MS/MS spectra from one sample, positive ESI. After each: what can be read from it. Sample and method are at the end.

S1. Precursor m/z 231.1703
60.082:5[C3H10N+ (loss of C8H13NO3)] 69.071:5[C5H9+ (loss of C6H14N2O3)] 85.029:54[C4H5O2+ (loss of C7H18N2O)] 86.097:100[C5H12N+ (loss of C6H11NO3)] 87.100:7 173.081:7 231.170:6[C11H23N2O3+ (precursor)]
Call: C11H23N2O3+; most likely C11H22N2O3 as [M+H]+. No structure assigned. Likely class: Carboxylic acids and derivatives. Confidence 0.95. Retention time: 0.7 min.
Candidates for C11H22N2O3 [M+H]+, with the chance of each: H-Ile-Val-OH, CCC(C)C(N)C(=O)NC(C(=O)O)C(C)C (0.11) | Leucylvaline, CC(C)CC(N)C(=O)NC(C(=O)O)C(C)C (0.05) | not listed (0.84)

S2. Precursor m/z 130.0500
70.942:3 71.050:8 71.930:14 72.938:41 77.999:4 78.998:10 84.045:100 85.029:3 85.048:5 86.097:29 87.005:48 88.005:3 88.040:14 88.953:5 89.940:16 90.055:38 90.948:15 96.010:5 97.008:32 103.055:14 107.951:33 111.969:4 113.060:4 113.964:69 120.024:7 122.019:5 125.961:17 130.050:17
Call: Best ion formula, uncertain: C5H8NO3+. Much of the strong signal is not assigned to this ion. Retention time: 0.5 min.

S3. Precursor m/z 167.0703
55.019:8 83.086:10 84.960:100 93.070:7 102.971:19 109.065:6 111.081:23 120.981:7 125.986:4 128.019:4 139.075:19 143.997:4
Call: Ion formula C9H11O3+; adduct and structure open. Much of the strong signal is not assigned to this ion. Retention time: 2.0 min.

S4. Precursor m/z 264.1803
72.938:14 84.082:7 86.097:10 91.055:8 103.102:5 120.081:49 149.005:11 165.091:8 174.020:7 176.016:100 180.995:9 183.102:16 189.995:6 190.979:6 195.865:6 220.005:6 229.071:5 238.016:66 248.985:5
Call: Best ion formula, uncertain: C12H26NO5+. The call may need more than this one scan. Much of the strong signal is not assigned to this ion. Retention time: 0.5 min.

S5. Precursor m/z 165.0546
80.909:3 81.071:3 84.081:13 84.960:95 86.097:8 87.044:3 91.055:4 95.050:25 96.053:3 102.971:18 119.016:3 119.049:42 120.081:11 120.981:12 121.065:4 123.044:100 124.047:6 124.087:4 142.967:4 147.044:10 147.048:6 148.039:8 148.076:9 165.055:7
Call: Losses from the precursor: C2H2O to 123.044, CH2O2 to 119.049. Fragments with one fitting formula: 123.044 C7H7O2+, 95.050 C6H7O+, 86.097 C5H12N+. Formula: undetermined. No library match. Retention time: 0.4 min.

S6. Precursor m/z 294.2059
58.066:100[C3H8N+] 101.081:6 137.046:14 251.114:19 276.195:13 292.697:9
Call: C17H28NO3+; most likely C17H27NO3 as [M+H]+. No structure assigned. Confidence 0.86. Retention time: 0.8 min.
Candidates for C17H27NO3 [M+H]+, with the chance of each: CC1=C2CCC(C)(O)C2C2OC(=O)C(CN(C)C)C2CC1 (0.21) | DMAPT, CC1=CCCC2(C)OC2C2OC(=O)C(CN(C)C)C2CC1 (0.10) | CCNCC1C(=O)OC2C1CCC(C)=CCCC1(C)OC21 (0.04) | not listed (0.65)

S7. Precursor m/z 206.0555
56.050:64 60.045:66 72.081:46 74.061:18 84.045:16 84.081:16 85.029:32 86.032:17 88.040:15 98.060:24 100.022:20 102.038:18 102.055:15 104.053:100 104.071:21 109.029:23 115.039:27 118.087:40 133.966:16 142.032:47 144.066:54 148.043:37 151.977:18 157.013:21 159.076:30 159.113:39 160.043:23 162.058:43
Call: Best ion formula, uncertain: C5H14NNaO4P+. A better scan would help confirm this. Much of the strong signal is not assigned to this ion. Retention time: 0.3 min.

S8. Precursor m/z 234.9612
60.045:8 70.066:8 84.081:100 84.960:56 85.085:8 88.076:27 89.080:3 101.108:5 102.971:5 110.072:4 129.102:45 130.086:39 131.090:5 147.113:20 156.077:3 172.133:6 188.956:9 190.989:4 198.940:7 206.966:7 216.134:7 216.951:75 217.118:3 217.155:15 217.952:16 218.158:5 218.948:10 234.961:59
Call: Losses from the precursor: H2O to 216.951. Formula: undetermined. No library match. Retention time: 0.2 min.

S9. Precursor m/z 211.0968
84.108:4 88.076:11 105.034:14[C7H5O+ (loss of C4H10O3)] 108.928:4 113.964:7 122.059:5 123.044:6[C7H7O2+ (loss of C4H8O2)] 127.075:5[C7H11O2+ (loss of C4H4O2)] 149.060:26[C9H9O2+ (loss of C2H6O2)] 167.070:100[C9H11O3+ (loss of C2H4O)] 168.074:8 170.914:10 187.917:23 187.940:5 188.925:13 193.930:38 194.081:5 205.928:15
Call: Best ion formula, uncertain: C11H15O4+. Confidence 0.70. Retention time: 1.8 min.

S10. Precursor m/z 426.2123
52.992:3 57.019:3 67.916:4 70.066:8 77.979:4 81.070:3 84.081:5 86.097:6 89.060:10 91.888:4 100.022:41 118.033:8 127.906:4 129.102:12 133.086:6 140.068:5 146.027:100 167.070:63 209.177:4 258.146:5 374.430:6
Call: Best ion formula, uncertain: C21H32NO8+. A better scan would help confirm this. Much of the strong signal is not assigned to this ion. Retention time: 2.2 min.

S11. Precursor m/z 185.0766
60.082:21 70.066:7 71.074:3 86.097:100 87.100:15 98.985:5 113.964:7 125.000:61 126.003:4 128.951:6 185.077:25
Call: Ion formula C5H15NO4P+; adduct and structure open. Likely class: Organonitrogen compounds. The selected precursor is its M+1 isotope peak. Confidence 0.98. Retention time: 0.3 min.

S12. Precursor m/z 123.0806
55.935:32 56.966:14 65.088:9 67.055:43[C5H7+ (loss of C3H4O)] 70.013:19 79.019:77[C5H3O+ (loss of C3H8)] 79.055:47[C6H7+ (loss of C2H4O)] 80.050:44 81.070:39[C6H9+ (loss of C2H2O)] 82.014:12 82.066:11 84.045:10 88.024:48 91.888:12 95.050:30[C6H7O+ (loss of C2H4)] 95.086:65[C7H11+ (loss of CO)] 96.045:31 97.008:22 97.065:16[C6H9O+ (loss of C2H2)] 100.025:52 105.070:53[C8H9+ (loss of H2O)] 107.073:17 114.140:12 117.913:12 123.081:100[C8H11O+ (precursor)]
Call: C8H11O+; most likely C8H10O as [M+H]+. No structure assigned. Confidence 0.82. Retention time: 0.7 min.
Candidates for C8H10O [M+H]+, with the chance of each: 1-Phenylethanol, CC(O)c1ccccc1 (0.12) | 2-Phenylethanol, OCCc1ccccc1 (0.05) | 2-Methylbenzyl alcohol, Cc1ccccc1CO (0.05) | not listed (0.78)

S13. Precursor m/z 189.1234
84.045:3 86.097:100[C5H12N+ (loss of C3H5NO3)] 87.100:6 130.050:9[C5H8NO3+ (loss of C3H9N)] 132.102:60[C6H14NO2+ (loss of C2H3NO)] 133.105:4 143.118:36[C7H15N2O+ (loss of CH2O2)] 144.121:3
Call: C8H17N2O3+; most likely C8H16N2O3 as [M+H]+. No structure assigned. Confidence 1.00. Retention time: 0.6 min.
Candidates for C8H16N2O3 [M+H]+, with the chance of each: Gly-Leu, CC(C)CC(NC(=O)CN)C(=O)O (0.30) | Gly-Ile, CCC(C)C(NC(=O)CN)C(=O)O (0.07) | not listed (0.63)

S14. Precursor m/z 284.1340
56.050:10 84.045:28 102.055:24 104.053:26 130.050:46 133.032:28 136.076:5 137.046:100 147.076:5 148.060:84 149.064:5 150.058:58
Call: Ion formula C10H22NO8+; adduct and structure open. This ion alone may not settle the call. Retention time: 0.3 min.

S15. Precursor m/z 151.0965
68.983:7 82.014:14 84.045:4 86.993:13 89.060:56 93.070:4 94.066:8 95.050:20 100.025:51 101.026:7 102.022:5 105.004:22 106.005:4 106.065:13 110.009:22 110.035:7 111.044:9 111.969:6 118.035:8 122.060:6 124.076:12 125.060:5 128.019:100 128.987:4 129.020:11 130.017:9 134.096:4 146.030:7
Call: Ion formula C6H15O4+; adduct and structure open. Much of the strong signal is not assigned to this ion. Retention time: 0.4 min.

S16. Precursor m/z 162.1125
55.019:2[C3H3O+ (loss of C4H13NO2)] 56.050:2[C3H6N+ (loss of C4H10O3)] 57.034:3[C3H5O+ (loss of C4H11NO2)] 58.066:2[C3H8N+ (loss of C4H8O3)] 60.045:5[C2H6NO+ (loss of C5H10O2)] 60.082:21[C3H10N+ (loss of C4H6O3)] 61.029:2[C2H5O2+ (loss of C5H11NO)] 69.034:11[C4H5O+ (loss of C3H11NO2)] 70.066:3[C4H8N+ (loss of C3H8O3)] 73.029:2[C3H5O2+ (loss of C4H11NO)] 84.045:10[C4H6NO+ (loss of C3H10O2)] 84.960:3 85.029:19[C4H5O2+ (loss of C3H11NO)] 97.029:3 98.060:7[C5H8NO+ (loss of C2H8O2)] 99.045:3[C5H7O2+ (loss of C2H9NO)] 100.022:5 102.055:4[C4H8NO2+ (loss of C3H8O)] 102.092:5[C5H12NO+ (loss of C2H4O2)] 103.039:27[C4H7O3+ (loss of C3H9N)] 116.017:2 116.071:8[C5H10NO2+ (loss of C2H6O)] 117.055:3[C5H9O3+ (loss of C2H7N)] 120.966:37 127.039:2 130.050:3 144.066:3 162.113:100[C7H16NO3+ (precursor)]
Call: Ion formula C7H16NO3+; adduct and structure open. Confidence 1.00. Retention time: 0.3 min.

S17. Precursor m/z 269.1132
60.045:42[C2H6NO+] 70.066:6[C4H8N+ (loss of C8H9NO5)] 86.097:9[C5H12N+ (loss of C7H5NO5)] 110.072:4 131.975:4 134.060:10[C8H8NO+ (loss of C4H9NO4)] 136.076:30[C8H10NO+ (loss of C4H7NO4)] 137.046:100 138.049:6 150.055:9[C8H8NO2+ (loss of C4H9NO3)] 152.071:54[C8H10NO2+ (loss of C4H7NO3)] 157.990:18 165.055:29[C9H9O3+ (loss of C3H8N2O2)] 166.074:4 175.087:4 176.094:13[C10H12N2O+•] 178.086:4[C10H12NO2+ (loss of C2H5NO3)] 182.081:57[C9H12NO3+ (loss of C3H5NO2)] 183.084:6 185.984:7 203.995:16 209.093:4 217.975:15 219.077:11[C11H11N2O3+ (loss of CH6O2)] 223.108:19[C11H15N2O3+ (loss of CH2O2)] 227.085:11 237.087:7[C11H13N2O4+ (loss of CH4O)] 269.112:12[C12H17N2O5+ (precursor)]
Call: Best ion formula, uncertain: C12H17N2O5+. Confidence 0.88. Retention time: 0.4 min.

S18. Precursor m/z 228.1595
56.046:5 56.954:5 85.065:18[C5H9O+ (loss of C7H13NO2)] 86.097:8 109.102:7[C8H13+ (loss of C4H9NO3)] 116.071:14 123.081:100[C8H11O+ (loss of C4H11NO2)] 124.084:12 125.060:7[C7H9O2+ (loss of C5H13NO)] 128.951:15 162.129:7 163.940:35 165.091:48[C10H13O2+ (loss of C2H9NO)] 167.107:11[C10H15O2+ (loss of C2H7NO)] 186.957:9 193.930:7 205.928:6
Call: C12H22NO3+; most likely C12H18O3 as [M+NH4]+. No structure assigned. Confidence 0.72. Retention time: 1.4 min.

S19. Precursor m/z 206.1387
58.066:15[C3H8N+ (loss of C6H12O4)] 76.076:100[C3H10NO+ (loss of C6H10O3)] 81.034:10[C5H5O+ (loss of C4H15NO3)] 81.071:15[C6H9+ (loss of C3H11NO4)] 84.082:5[C5H10N+ (loss of C4H10O4)] 84.960:15 93.070:9[C7H9+ (loss of C2H11NO4)] 95.050:6[C6H7O+ (loss of C3H13NO3)] 102.055:23[C4H8NO2+ (loss of C5H12O2)] 109.029:13[C6H5O2+ (loss of C3H15NO2)] 111.081:10[C7H11O+ (loss of C2H9NO3)] 116.053:14 125.060:27[C7H9O2+ (loss of C2H11NO2)] 137.046:24 146.982:12 153.055:6 153.091:8[C9H13O2+ (loss of 2 H2O + NH3)] 156.975:11 162.092:6 170.118:24[C9H16NO2+ (loss of 2 H2O)] 171.065:52 171.101:8[C9H15O3+ (loss of H2O + NH3)] 184.970:19 188.128:25[C9H18NO3+ (loss of H2O)] 202.979:6 206.139:79[C9H20NO4+ (precursor)]
Call: Likely Dexpanthenol, CC(C)(CO)C(O)C(=O)NCCCO or a close isomer (C9H19NO4, [M+H]+). Confidence 0.76. Retention time: 0.6 min.
Candidates for C9H19NO4 [M+H]+, with the chance of each: Dexpanthenol, CC(C)(CO)C(O)C(=O)NCCCO (0.34) | CC(C)(CO)C(O)C(=O)OCCCN (in silico) (0.05) | not listed (0.61)

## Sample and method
Source: Homo sapiens
MS platform: Q Exactive
Study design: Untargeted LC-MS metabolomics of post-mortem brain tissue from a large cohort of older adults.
This injection: material: brain tissue
Project: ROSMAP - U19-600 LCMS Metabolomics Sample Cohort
